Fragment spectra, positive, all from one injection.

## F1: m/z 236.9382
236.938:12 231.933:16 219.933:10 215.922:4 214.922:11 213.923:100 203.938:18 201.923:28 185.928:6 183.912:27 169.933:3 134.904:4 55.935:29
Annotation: Likely inorganic or metal-containing ion. tR 8.3 min.

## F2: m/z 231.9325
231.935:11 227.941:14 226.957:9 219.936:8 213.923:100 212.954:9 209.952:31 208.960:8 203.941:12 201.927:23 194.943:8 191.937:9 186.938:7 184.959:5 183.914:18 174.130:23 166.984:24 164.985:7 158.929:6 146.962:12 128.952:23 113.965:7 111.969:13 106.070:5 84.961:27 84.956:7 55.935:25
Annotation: Likely inorganic or metal-containing ion. tR 8.3 min.

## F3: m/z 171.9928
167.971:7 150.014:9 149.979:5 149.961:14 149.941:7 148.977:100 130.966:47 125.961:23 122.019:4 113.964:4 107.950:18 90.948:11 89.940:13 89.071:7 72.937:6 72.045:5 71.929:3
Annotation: Likely inorganic or metal-containing ion. tR 8.3 min.

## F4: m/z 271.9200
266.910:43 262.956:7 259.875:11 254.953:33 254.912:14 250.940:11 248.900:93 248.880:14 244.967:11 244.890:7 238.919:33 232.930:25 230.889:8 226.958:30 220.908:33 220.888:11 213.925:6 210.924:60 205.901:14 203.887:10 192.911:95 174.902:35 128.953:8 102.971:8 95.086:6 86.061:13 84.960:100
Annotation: Likely inorganic or metal-containing ion. tR 8.3 min.

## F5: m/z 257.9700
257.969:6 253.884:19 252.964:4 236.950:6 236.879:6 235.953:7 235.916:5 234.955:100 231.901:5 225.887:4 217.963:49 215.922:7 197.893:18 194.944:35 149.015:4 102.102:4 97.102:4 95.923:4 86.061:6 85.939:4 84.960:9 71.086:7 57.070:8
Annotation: Likely inorganic or metal-containing ion. tR 8.3 min.

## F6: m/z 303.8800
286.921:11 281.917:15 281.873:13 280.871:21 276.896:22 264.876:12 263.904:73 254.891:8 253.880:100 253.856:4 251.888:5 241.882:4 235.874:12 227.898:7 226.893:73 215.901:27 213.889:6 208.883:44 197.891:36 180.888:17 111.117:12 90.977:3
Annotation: Likely inorganic or metal-containing ion. tR 8.4 min.

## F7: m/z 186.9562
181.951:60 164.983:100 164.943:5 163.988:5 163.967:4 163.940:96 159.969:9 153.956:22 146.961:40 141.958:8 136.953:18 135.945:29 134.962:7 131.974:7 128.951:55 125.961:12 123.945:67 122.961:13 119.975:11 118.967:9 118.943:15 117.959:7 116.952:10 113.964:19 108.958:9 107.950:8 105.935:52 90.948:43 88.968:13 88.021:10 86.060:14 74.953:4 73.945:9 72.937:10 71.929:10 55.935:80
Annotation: Likely inorganic or metal-containing ion. tR 8.4 min.

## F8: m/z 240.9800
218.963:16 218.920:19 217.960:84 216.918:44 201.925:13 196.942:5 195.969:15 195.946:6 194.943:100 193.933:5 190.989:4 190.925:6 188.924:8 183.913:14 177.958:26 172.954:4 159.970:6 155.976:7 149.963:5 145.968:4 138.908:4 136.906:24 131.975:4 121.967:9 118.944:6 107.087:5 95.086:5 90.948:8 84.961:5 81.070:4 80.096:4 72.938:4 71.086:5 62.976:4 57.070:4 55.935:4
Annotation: Likely inorganic or metal-containing ion. tR 8.4 min.

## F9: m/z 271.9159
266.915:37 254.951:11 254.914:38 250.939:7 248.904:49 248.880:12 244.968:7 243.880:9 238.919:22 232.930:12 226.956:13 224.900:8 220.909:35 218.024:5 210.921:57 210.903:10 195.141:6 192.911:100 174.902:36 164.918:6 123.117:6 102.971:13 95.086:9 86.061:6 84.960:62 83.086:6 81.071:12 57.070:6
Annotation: Likely inorganic or metal-containing ion. tR 8.5 min.

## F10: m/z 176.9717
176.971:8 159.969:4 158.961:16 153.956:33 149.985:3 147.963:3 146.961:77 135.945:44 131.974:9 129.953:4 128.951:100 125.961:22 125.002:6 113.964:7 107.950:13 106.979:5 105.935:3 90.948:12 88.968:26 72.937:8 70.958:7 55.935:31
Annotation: Likely inorganic or metal-containing ion. tR 8.5 min.

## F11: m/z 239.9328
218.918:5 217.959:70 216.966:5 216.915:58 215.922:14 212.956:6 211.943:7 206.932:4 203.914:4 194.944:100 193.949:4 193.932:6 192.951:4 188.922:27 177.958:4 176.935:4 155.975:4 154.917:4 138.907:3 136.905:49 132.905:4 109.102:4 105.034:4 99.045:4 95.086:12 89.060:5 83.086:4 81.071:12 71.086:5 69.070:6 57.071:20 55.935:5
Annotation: Likely inorganic or metal-containing ion. tR 8.5 min.

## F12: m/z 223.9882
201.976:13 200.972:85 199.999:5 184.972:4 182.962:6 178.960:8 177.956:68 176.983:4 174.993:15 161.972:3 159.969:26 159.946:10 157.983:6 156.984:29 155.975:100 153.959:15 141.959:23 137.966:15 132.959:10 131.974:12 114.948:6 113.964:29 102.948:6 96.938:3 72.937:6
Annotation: Likely inorganic or metal-containing ion. tR 8.5 min.

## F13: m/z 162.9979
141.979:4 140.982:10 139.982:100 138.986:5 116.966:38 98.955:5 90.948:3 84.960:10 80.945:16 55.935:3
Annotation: Likely inorganic or metal-containing ion. tR 8.5 min.

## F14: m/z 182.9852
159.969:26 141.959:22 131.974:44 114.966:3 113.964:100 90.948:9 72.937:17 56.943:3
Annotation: Likely inorganic or metal-containing ion. tR 8.5 min.

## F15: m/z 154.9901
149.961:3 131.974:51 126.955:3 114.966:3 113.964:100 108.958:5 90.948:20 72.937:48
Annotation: Likely inorganic or metal-containing ion. tR 8.6 min.

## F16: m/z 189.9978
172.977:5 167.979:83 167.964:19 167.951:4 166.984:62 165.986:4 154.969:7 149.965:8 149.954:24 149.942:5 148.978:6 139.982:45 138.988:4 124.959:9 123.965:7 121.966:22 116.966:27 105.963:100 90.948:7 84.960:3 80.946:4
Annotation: Likely inorganic or metal-containing ion. tR 8.6 min.

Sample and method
Organism: Homo sapiens
Instrument: Q Exactive
Preparation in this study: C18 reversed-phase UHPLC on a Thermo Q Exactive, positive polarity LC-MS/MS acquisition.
Method: C18 RP-UHPLC, positive mode, Q Exactive
Material: feces
Project: ONR HumanStudy
Repository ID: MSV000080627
